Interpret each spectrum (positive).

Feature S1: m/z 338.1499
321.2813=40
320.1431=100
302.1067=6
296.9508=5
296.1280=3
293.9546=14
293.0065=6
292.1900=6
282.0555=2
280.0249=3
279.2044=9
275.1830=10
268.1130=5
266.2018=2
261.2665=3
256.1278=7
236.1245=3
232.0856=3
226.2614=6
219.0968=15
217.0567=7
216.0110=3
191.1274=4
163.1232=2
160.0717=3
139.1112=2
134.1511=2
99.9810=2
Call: Ion formula probably C19H20N3O3+. Retention time: 9.8 min.

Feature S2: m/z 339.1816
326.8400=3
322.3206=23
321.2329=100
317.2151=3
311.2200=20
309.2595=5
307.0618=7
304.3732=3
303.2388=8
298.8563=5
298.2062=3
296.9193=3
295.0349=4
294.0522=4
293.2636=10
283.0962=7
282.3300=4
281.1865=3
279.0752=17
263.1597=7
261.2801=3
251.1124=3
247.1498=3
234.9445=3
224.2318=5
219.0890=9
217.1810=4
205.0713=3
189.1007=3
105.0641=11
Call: Ion formula probably C19H23N4O2+. This scan alone may not settle the call. Much of the strong signal is not assigned to this ion. Retention time: 8.4 min.

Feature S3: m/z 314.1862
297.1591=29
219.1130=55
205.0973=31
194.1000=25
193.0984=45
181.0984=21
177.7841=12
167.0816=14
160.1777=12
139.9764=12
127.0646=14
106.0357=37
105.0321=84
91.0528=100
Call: Neutral losses: NH3 to 297.1591. Fragments with one fitting formula: 167.0816 C8H11N2O2+. Retention time: 15.3 min.

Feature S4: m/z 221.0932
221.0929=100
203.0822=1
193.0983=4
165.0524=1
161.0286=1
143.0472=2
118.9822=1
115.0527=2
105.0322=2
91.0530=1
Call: Neutral losses: H2O to 203.0822, CO to 193.0983, C6H6 to 143.0472. Formula candidates: C14H14NaO+ (score 0.08, explains 55%). Retention time: 11.0 min.

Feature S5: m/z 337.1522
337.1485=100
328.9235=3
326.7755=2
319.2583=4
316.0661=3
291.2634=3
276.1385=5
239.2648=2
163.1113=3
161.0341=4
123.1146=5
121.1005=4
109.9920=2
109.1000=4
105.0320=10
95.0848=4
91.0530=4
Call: Fragments with one fitting formula: 121.1005 C9H13+, 95.0848 C7H11+. Retention time: 15.6 min.

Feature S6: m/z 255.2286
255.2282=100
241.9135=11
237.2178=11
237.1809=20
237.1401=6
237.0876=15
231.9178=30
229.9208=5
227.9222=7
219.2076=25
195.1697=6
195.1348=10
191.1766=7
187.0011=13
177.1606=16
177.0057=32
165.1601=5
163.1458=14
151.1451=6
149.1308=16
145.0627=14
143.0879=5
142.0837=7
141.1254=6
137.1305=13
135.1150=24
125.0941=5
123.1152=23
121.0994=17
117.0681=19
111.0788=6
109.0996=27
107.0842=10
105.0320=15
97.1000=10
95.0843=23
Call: Neutral losses: H2O to 237.2178, 2 H2O to 219.2076. Retention time: 11.1 min.

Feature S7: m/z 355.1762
355.1755=7 C19H23N4O3+ (precursor)
338.1495=22 C19H20N3O3+ (loss of NH3)
337.1656=12 C19H21N4O2+ (loss of H2O)
320.1390=9 C19H18N3O2+ (loss of H2O + NH3)
285.0057=2
236.1036=100 C11H14N3O3+
235.1198=24 C11H15N4O2+
234.1247=5 C12H16N3O2+
219.1012=5 C13H15O3+
208.1092=24
158.0578=4
120.0792=47
105.0685=2
105.0322=21 C5H3N3+•
104.0482=6
Call: Likely formula C19H22N4O3 ([M+H]+, ion C19H23N4O3+). Confidence 0.83. Retention time: 12.8 min.

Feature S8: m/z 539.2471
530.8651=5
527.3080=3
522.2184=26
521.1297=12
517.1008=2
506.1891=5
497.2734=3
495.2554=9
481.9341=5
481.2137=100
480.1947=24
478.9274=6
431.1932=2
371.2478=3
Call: Neutral losses: NH3 to 522.2184. Formula candidates: C22H39N2O13+ (score 0.32, explains 48%). Retention time: 12.7 min.

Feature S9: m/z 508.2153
500.7056=3
499.8844=4
491.3218=8
490.7073=8
490.1046=18
478.3071=8
472.2378=7
464.9082=3
463.9098=16
463.2018=100 C25H26FN5O3+•
448.7977=3
448.0132=18
434.2833=2
423.0512=4
410.1204=8 C24H14F2N5+ (loss of C3H14O3)
409.3204=3
389.3786=5
380.2138=4
365.1963=2
348.1127=8 C20H15FN3O2+
278.2102=2
122.0992=13
Call: Ion formula probably C27H28F2N5O3+. Confidence 0.59. Retention time: 9.6 min.

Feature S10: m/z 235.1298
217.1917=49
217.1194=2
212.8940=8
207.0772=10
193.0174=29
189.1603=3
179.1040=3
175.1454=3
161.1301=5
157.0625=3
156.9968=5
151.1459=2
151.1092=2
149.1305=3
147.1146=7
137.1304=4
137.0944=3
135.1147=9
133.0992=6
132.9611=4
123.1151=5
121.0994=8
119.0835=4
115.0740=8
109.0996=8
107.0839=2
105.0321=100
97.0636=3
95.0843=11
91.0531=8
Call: Ion formula probably C12H20NaO3+. The call may need more than this one scan. Retention time: 10.2 min.

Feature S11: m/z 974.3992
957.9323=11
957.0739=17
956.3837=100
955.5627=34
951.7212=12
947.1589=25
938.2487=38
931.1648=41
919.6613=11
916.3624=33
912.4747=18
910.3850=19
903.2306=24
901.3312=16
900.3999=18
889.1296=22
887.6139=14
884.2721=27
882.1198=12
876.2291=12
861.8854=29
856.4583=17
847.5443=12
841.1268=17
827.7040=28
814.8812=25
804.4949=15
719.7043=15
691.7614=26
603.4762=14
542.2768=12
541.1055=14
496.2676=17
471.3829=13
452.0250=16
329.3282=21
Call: Neutral losses: CH2O2 + H2O to 910.3850, C2H2O3 to 900.3999. Retention time: 13.3 min.

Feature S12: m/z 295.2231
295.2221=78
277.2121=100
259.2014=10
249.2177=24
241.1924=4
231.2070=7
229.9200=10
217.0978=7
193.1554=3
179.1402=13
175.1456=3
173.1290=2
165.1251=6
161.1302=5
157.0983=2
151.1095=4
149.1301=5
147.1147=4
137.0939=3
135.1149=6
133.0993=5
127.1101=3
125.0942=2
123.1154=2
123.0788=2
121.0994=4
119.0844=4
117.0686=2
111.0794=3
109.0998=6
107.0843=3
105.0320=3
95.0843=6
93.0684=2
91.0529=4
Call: Neutral losses: H2O to 277.2121, 2 H2O to 259.2014, CH2O2 to 249.2177. Formula candidates: C13H31N2O5+ (score 0.41, explains 35%). Retention time: 8.9 min.

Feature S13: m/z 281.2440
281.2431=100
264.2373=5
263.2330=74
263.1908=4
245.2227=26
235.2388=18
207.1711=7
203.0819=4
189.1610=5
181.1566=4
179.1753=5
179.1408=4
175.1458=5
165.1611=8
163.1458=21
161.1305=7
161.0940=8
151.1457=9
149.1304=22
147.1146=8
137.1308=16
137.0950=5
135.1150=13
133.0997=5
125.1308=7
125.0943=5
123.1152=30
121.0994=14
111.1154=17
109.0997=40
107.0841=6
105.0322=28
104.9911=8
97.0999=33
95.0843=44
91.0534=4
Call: Neutral losses: H2O to 263.2330, 2 H2O to 245.2227, CH2O2 to 235.2388. Retention time: 13.5 min.

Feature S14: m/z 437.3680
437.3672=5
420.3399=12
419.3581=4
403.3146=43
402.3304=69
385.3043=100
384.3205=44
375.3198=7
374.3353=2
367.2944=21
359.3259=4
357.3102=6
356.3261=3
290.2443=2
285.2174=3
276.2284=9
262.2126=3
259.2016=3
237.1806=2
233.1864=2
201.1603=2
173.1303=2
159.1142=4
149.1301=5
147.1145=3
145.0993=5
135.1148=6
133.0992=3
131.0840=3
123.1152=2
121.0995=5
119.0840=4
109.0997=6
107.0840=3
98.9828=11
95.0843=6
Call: Neutral losses: NH3 to 420.3399, H2O + NH3 to 402.3304. Retention time: 13.7 min.

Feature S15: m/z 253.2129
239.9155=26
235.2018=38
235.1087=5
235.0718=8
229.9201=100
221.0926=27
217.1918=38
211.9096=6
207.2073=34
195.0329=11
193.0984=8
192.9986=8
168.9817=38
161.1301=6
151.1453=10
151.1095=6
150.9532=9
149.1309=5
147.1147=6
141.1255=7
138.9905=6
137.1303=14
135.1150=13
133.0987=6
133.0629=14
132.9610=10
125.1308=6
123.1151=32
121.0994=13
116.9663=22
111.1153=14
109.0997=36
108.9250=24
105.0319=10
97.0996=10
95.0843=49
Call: Neutral losses: H2O to 235.2018, 2 H2O to 217.1918, CH2O2 to 207.2073. Retention time: 12.0 min.

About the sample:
Source: Homo sapiens
Acquired on: LTQ Orbitrap Velos
Strain: Calu-3
Treatment: mock infection
Time: 0 h
Method: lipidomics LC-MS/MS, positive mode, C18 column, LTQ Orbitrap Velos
Material: cultured lung cells, lipid extract
Extract: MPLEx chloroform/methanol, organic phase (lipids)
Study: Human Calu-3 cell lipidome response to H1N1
